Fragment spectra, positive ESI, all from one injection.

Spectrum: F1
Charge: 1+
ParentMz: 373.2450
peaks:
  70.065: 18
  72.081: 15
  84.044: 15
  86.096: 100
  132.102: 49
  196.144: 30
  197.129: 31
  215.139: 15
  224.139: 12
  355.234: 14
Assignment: Tentatively Gln-Leu-Ile, CCC(C)C(NC(=O)C(CC(C)C)NC(=O)C(N)CCC(N)=O)C(=O)O or a related isomer (C17H32N4O5, [M+H]+). Estimated probability 0.51. RT = 128 s.
Annotated peaks: 70.065: C4H8N+; 72.081: C4H10N+; 84.044: C4H6NO+; 86.096: C5H12N+; 132.102: C6H14NO2+; 196.144: C10H18N3O+; 197.129: C10H17N2O2+; 215.139: C10H19N2O3+; 224.139: C11H18N3O2+; 355.234: C17H31N4O4+

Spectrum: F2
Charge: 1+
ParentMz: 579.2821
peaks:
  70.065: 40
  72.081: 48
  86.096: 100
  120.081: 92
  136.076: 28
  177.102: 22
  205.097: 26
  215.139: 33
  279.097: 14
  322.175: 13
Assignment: Tentative composition C25H41N5NaO9+. The selected precursor is its M+1 isotope peak. Estimated probability 0.51. RT = 137 s

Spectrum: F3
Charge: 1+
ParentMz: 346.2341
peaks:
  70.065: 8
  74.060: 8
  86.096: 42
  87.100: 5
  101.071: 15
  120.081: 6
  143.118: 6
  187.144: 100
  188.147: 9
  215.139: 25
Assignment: Tentatively Thr-Leu-Ile, CCC(C)C(NC(=O)C(CC(C)C)NC(=O)C(N)C(C)O)C(=O)O or a related isomer (C16H31N3O5, [M+H]+). Class: Polypeptides. Estimated probability 0.52. RT = 130 s.
Ranked candidates for C16H31N3O5 [M+H]+: Thr-Ile-Ile, CCC(C)C(NC(=O)C(NC(=O)C(N)C(C)O)C(C)CC)C(=O)O, p=13%; Thr-Ile-Leu, CCC(C)C(NC(=O)C(N)C(C)O)C(=O)NC(CC(C)C)C(=O)O, p=7%; Thr-Leu-Ile, CCC(C)C(NC(=O)C(CC(C)C)NC(=O)C(N)C(C)O)C(=O)O, p=5%; not listed, p=75%
Annotated peaks: 70.065: C4H8N+; 74.060: C3H8NO+; 86.096: C5H12N+; 101.071: C4H9N2O+; 143.118: C7H15N2O+; 187.144: C9H19N2O2+; 215.139: C10H19N2O3+

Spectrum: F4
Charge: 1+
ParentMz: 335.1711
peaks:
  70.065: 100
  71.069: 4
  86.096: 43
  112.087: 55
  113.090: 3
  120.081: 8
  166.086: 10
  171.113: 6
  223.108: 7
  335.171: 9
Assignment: Tentative composition C16H23N4O4+. Estimated probability 0.66. RT = 138 s.
Annotated peaks: 70.065: C4H8N+; 86.096: C5H12N+; 112.087: C5H10N3+; 166.086: C9H12NO2+; 171.113: C8H15N2O2+; 223.108: C11H15N2O3+; 335.171: C16H23N4O4+ precursor

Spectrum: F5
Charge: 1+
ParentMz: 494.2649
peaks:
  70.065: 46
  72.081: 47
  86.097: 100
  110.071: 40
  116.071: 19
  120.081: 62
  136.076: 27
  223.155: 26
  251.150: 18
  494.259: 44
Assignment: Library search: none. No formula scored well. Fragments with one fitting formula: 116.071 C5H10NO2+, 86.097 C5H12N+, 72.081 C4H10N+, 70.065 C4H8N+. RT = 140 s

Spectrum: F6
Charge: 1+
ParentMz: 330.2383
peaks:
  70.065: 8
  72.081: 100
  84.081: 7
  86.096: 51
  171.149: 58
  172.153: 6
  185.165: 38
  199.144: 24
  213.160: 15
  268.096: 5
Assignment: Tentatively Val-Val-Ile, CCC(C)C(NC(=O)C(NC(=O)C(N)C(C)C)C(C)C)C(=O)O or a related isomer (C16H31N3O4, [M+H]+). Estimated probability 0.53. RT = 127 s.
Ranked candidates for C16H31N3O4 [M+H]+: Val-Val-Ile, CCC(C)C(NC(=O)C(NC(=O)C(N)C(C)C)C(C)C)C(=O)O, p=21%; Val-Ile-Val, CCC(C)C(NC(=O)C(N)C(C)C)C(=O)NC(C(=O)O)C(C)C, p=13%; not listed, p=66%
Annotated peaks: 70.065: C4H8N+; 72.081: C4H10N+; 84.081: C5H10N+; 86.096: C5H12N+; 171.149: C9H19N2O+; 185.165: C10H21N2O+; 199.144: C10H19N2O2+; 213.160: C11H21N2O2+

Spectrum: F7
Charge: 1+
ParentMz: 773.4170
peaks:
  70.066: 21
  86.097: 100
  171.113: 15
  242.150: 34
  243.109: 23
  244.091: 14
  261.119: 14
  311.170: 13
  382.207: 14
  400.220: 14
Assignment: Tentative composition C32H57N10O12+. Estimated probability 0.52. RT = 127 s.
Annotated peaks: 70.066: C4H8N+; 86.097: C5H12N+; 171.113: C8H15N2O2+; 242.150: C11H20N3O3+

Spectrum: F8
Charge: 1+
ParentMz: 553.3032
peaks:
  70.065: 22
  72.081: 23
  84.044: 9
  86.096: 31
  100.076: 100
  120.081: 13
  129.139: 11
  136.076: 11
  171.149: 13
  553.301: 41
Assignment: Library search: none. No formula scored well. Fragments with one fitting formula: 129.139 C7H17N2+, 86.096 C5H12N+, 84.044 C4H6NO+, 72.081 C4H10N+, 70.065 C4H8N+. RT = 130 s

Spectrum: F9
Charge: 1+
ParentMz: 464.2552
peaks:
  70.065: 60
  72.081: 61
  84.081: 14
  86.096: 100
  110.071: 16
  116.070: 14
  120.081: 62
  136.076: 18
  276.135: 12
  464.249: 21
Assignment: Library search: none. Ranked ion formulas (unconfirmed): C27H34N3O4+ 0.11. Fragments with one fitting formula: 116.070 C5H10NO2+, 86.096 C5H12N+, 84.081 C5H10N+, 72.081 C4H10N+, 70.065 C4H8N+. RT = 129 s

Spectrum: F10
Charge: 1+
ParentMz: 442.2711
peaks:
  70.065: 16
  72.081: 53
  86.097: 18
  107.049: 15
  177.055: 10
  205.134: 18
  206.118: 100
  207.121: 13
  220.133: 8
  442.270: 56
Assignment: Ion C25H36N3O4+, likely [M+H]+ of C25H35N3O4; structure open. Class: Phenols. Estimated probability 0.84. RT = 136 s.
Ranked candidates for C25H35N3O4 [M+H]+: NCCCCN(CCCNC(=O)CCc1ccc(O)cc1)C(=O)CCc1ccc(O)cc1 (in silico), p=9%; O=C(CCc1ccc(O)cc1)NCCCCNCCCNC(=O)CCc1ccc(O)cc1 (in silico), p=5%; not listed, p=86%
Annotated peaks: 70.065: C4H8N+; 72.081: C4H10N+; 86.097: C5H12N+; 107.049: C7H7O+; 177.055: C10H9O3+; 205.134: C12H17N2O+; 206.118: C12H16NO2+; 220.133: C13H18NO2+; 442.270: C25H36N3O4+ precursor

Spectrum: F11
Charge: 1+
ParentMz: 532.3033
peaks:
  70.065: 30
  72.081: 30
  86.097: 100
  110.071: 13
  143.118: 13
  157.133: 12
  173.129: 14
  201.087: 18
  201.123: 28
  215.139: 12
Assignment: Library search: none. No formula scored well. Fragments with one fitting formula: 86.097 C5H12N+, 72.081 C4H10N+, 70.065 C4H8N+. RT = 128 s

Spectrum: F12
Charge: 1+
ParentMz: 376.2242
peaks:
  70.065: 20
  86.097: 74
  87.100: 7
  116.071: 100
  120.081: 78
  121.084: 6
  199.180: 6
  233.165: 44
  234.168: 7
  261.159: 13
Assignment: Tentatively Leu-Phe-Pro, CC(C)CC(N)C(=O)NC(Cc1ccccc1)C(=O)N1CCCC1C(=O)O or a related isomer (C20H29N3O4, [M+H]+). Class: Carboxylic acids and derivatives. Estimated probability 0.52. RT = 138 s.
Ranked candidates for C20H29N3O4 [M+H]+: Leu-Phe-Pro, CC(C)CC(N)C(=O)NC(Cc1ccccc1)C(=O)N1CCCC1C(=O)O, p=25%; Ile-Phe-Pro, CCC(C)C(N)C(=O)NC(Cc1ccccc1)C(=O)N1CCCC1C(=O)O, p=9%; Phe-Leu-Pro, CC(C)CC(NC(=O)C(N)Cc1ccccc1)C(=O)N1CCCC1C(=O)O, p=4%; Phe-Ile-Pro, CCC(C)C(NC(=O)C(N)Cc1ccccc1)C(=O)N1CCCC1C(=O)O, p=4%; not listed, p=58%
Annotated peaks: 70.065: C4H8N+; 86.097: C5H12N+; 116.071: C5H10NO2+; 199.180: C11H23N2O+; 233.165: C14H21N2O+; 261.159: C15H21N2O2+

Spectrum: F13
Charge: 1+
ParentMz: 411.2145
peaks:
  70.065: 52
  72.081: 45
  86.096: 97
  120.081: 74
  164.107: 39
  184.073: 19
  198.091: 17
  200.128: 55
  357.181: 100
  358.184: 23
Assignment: Ion C20H31N2O7+, likely [M+H]+ of C20H30N2O7; structure open. This scan alone may not settle the call. Estimated probability 0.72. RT = 128 s.
Annotated peaks: 70.065: C4H8N+; 72.081: C4H10N+; 86.096: C5H12N+; 164.107: C10H14NO+; 198.091: C13H12NO+; 200.128: C10H18NO3+; 357.181: C20H25N2O4+

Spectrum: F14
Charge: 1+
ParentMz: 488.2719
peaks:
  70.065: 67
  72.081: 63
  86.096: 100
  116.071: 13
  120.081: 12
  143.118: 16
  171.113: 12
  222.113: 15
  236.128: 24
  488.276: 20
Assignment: Tentative composition C26H38N3O6+. This scan alone may not settle the call. Estimated probability 0.66. RT = 131 s.
Annotated peaks: 70.065: C4H8N+; 72.081: C4H10N+; 86.096: C5H12N+; 116.071: C5H10NO2+; 143.118: C7H15N2O+; 171.113: C8H15N2O2+; 222.113: C12H16NO3+; 236.128: C13H18NO3+; 488.276: C26H38N3O6+ precursor

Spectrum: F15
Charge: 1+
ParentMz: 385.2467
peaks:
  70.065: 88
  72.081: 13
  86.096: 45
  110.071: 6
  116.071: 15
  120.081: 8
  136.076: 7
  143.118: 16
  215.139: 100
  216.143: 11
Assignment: Ion C18H33N4O5+, likely [M+H]+ of C18H32N4O5; structure open. This scan alone may not settle the call. Estimated probability 0.84. RT = 133 s.
Annotated peaks: 70.065: C4H8N+; 72.081: C4H10N+; 86.096: C5H12N+; 110.071: C5H8N3+; 116.071: C5H10NO2+; 136.076: C8H10NO+; 143.118: C7H15N2O+; 215.139: C10H19N2O3+

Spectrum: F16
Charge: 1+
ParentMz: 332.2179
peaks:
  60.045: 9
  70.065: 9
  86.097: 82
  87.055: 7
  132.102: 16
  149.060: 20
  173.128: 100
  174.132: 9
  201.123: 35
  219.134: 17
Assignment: Tentatively Ser-Ile-Leu, CCC(C)C(NC(=O)C(N)CO)C(=O)NC(CC(C)C)C(=O)O or a related isomer (C15H29N3O5, [M+H]+). Class: Carboxylic acids and derivatives. Estimated probability 0.51. RT = 138 s.
Ranked candidates for C15H29N3O5 [M+H]+: Ser-Ile-Ile, CCC(C)C(NC(=O)C(NC(=O)C(N)CO)C(C)CC)C(=O)O, p=16%; Ser-Ile-Leu, CCC(C)C(NC(=O)C(N)CO)C(=O)NC(CC(C)C)C(=O)O, p=10%; Ser-Leu-Leu, CC(C)CC(NC(=O)C(CC(C)C)NC(=O)C(N)CO)C(=O)O, p=4%; Ser-Leu-Ile, CCC(C)C(NC(=O)C(CC(C)C)NC(=O)C(N)CO)C(=O)O, p=4%; not listed, p=66%
Annotated peaks: 60.045: C2H6NO+; 70.065: C4H8N+; 86.097: C5H12N+; 87.055: C3H7N2O+; 132.102: C6H14NO2+; 149.060: C9H9O2+; 173.128: C8H17N2O2+; 201.123: C9H17N2O3+; 219.134: C9H19N2O4+

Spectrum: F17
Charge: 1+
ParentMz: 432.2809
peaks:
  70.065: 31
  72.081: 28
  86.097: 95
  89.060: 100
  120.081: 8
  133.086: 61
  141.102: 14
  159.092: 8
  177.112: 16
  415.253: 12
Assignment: Tentative composition C18H42NO10+. Class: Organooxygen compounds. This scan alone may not settle the call. Estimated probability 0.90. RT = 129 s.
Annotated peaks: 89.060: C4H9O2+; 133.086: C6H13O3+; 177.112: C8H17O4+; 415.253: C18H39O10+

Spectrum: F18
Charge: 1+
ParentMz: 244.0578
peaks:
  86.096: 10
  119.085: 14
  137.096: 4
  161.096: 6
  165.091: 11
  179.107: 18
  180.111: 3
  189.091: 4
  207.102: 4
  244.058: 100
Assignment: Tentative composition C11H11NNaO4+. Another ion of the same compound would help confirm this. RT = 139 s

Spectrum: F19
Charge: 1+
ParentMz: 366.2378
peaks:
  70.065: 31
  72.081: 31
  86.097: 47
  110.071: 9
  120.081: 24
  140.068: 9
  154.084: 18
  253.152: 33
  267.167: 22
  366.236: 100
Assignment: Ion C17H33N3NaO4+, likely [M+Na]+ of C17H33N3O4; structure open. Estimated probability 0.72. RT = 137 s.
Annotated peaks: 70.065: C4H8N+; 72.081: C4H10N+; 86.097: C5H12N+; 110.071: C5H8N3+; 140.068: C5H11NNaO2+; 154.084: C6H13NNaO2+; 253.152: C11H22N2NaO3+; 267.167: C12H24N2NaO3+; 366.236: C17H33N3NaO4+ precursor

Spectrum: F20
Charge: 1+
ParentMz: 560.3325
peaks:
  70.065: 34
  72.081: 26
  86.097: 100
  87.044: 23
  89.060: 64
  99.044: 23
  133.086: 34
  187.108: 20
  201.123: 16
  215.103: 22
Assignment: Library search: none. Ranked ion formulas (unconfirmed): C30H46N3O7+ 0.49. Fragments with one fitting formula: 89.060 C4H9O2+, 87.044 C4H7O2+, 86.097 C5H12N+, 72.081 C4H10N+, 70.065 C4H8N+. RT = 141 s

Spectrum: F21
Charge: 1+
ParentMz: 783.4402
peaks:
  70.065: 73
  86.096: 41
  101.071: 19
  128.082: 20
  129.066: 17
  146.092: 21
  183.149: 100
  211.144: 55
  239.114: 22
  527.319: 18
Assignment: Ion C34H59N10O11+, likely [M+H]+ of C34H58N10O11; structure open. Class: Polypeptides. Estimated probability 0.89. RT = 127 s.
Annotated peaks: 70.065: C4H8N+; 86.096: C5H12N+; 101.071: C4H9N2O+; 128.082: C5H10N3O+; 129.066: C5H9N2O2+; 146.092: C5H12N3O2+; 183.149: C10H19N2O+; 211.144: C11H19N2O2+

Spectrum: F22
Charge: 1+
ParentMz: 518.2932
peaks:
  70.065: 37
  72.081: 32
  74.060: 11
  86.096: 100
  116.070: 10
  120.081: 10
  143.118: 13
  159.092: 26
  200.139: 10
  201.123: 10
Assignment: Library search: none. No formula scored well. Fragments with one fitting formula: 116.070 C5H10NO2+, 86.096 C5H12N+, 74.060 C3H8NO+, 72.081 C4H10N+, 70.065 C4H8N+. RT = 129 s

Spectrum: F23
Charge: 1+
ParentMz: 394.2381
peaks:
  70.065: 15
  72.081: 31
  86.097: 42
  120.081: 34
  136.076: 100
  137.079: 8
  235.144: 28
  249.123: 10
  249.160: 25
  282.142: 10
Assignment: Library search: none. No formula scored well. Fragments with one fitting formula: 86.097 C5H12N+, 72.081 C4H10N+, 70.065 C4H8N+. RT = 135 s

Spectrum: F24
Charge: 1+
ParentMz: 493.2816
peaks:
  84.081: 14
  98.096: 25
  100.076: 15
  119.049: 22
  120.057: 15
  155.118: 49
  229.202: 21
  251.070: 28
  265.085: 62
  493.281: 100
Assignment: Tentatively O=C1C2c3cc(ccc3OC2c2ccc(O)cc2)C2CC(O)=NCCCN1CCCCNCCCN2 or a related isomer (C28H36N4O4, [M+H]+). Estimated probability 0.51. RT = 129 s.
Ranked candidates for C28H36N4O4 [M+H]+: O=C1C2c3cc(ccc3OC2c2ccc(O)cc2)C2CC(O)=NCCCN1CCCCNCCCN2, p=35%; O=C1CC2NCCCNCCCCN(CCCN1)C(=O)C=Cc1ccc(O)c(c1)Oc1ccc2cc1, p=12%; O=C1CC2NCCCNCCCCN(CCCN1)C(=O)C1c3c(cccc32)OC1c1ccc(O)cc1, p=11%; O=C1CC2NCCCCNCCCN(CCCN1)C(=O)C1c3cc2ccc3OC1c1ccc(O)cc1, p=6%; not listed, p=36%
Annotated peaks: 84.081: C5H10N+; 98.096: C6H12N+; 100.076: C5H10NO+; 119.049: C8H7O+; 155.118: C8H15N2O+; 229.202: C11H25N4O+; 251.070: C16H11O3+; 265.085: C17H13O3+; 493.281: C28H37N4O4+ precursor

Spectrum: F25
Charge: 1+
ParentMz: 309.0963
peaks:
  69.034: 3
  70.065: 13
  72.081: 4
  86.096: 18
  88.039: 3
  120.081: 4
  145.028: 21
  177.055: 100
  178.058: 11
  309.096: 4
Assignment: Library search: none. No formula scored well. Mass differences fit C5H8O4 to 177.055. Fragments with one fitting formula: 86.096 C5H12N+, 70.065 C4H8N+. RT = 131 s

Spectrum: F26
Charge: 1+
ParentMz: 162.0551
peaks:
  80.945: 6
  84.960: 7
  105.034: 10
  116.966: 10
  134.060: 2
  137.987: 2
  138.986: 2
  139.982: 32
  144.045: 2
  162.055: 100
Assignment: Composition C9H8NO2+; not identified further. This scan alone may not settle the call. RT = 139 s

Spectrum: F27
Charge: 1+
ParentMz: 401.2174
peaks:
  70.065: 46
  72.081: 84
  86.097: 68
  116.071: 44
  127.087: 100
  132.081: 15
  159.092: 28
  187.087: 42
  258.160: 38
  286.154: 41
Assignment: Tentatively CC(C)C(N)C(=O)NC(Cc1c[nH]c2ccccc12)C(=O)N1CCCC1C(=O)O or a related isomer (C21H28N4O4, [M+H]+). Class: Carboxylic acids and derivatives. Estimated probability 0.51. RT = 139 s.
Ranked candidates for C21H28N4O4 [M+H]+: CC(C)C(N)C(=O)NC(Cc1c[nH]c2ccccc12)C(=O)N1CCCC1C(=O)O, p=14%; not listed, p=86%
Annotated peaks: 70.065: C4H8N+; 72.081: C4H10N+; 86.097: C5H12N+; 116.071: C5H10NO2+; 127.087: C6H11N2O+; 132.081: C9H10N+; 159.092: C10H11N2+; 187.087: C11H11N2O+; 258.160: C15H20N3O+; 286.154: C16H20N3O2+

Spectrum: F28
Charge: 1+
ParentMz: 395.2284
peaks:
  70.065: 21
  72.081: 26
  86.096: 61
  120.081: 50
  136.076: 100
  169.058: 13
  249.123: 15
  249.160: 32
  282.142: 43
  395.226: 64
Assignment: Tentative composition C17H32N4NaO5+. Estimated probability 0.52. RT = 133 s.
Annotated peaks: 70.065: C4H8N+; 72.081: C4H10N+; 86.096: C5H12N+; 136.076: C8H10NO+; 169.058: C5H10N2NaO3+; 249.160: C14H21N2O2+; 282.142: C11H21N3NaO4+; 395.226: C17H32N4NaO5+ precursor

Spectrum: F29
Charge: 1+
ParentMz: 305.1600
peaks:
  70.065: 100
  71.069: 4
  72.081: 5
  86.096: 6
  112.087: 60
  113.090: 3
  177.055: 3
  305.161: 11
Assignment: Tentative composition C15H21N4O3+. Estimated probability 0.54. RT = 134 s.
Ranked candidates for C15H20N4O3 [M+H]+: COc1cc(C=CC(=O)NC2CCCN2C(=N)N)ccc1O (in silico), p=13%; not listed, p=87%
Annotated peaks: 70.065: C4H8N+; 72.081: C4H10N+; 86.096: C5H12N+; 112.087: C5H10N3+; 305.161: C15H21N4O3+ precursor

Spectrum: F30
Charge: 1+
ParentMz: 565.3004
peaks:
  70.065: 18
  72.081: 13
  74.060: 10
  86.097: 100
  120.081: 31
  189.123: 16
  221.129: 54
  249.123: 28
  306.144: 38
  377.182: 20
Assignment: Ion C26H41N6O8+, likely [M+H]+ of C26H40N6O8; structure open. This scan alone may not settle the call. Estimated probability 0.86. RT = 138 s.
Annotated peaks: 70.065: C4H8N+; 72.081: C4H10N+; 74.060: C3H8NO+; 86.097: C5H12N+; 189.123: C8H17N2O3+; 221.129: C12H17N2O2+; 249.123: C13H17N2O3+; 306.144: C15H20N3O4+; 377.182: C18H25N4O5+

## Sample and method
Sample origin: Mus musculus
Instrument: Q Exactive
Study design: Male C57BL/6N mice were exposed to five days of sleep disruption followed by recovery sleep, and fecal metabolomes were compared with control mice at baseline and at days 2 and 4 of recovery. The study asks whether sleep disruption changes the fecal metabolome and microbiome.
Method: C18 UHPLC, Q Exactive, positive mode
Strain: C57BL/6N
Material: feces
Study: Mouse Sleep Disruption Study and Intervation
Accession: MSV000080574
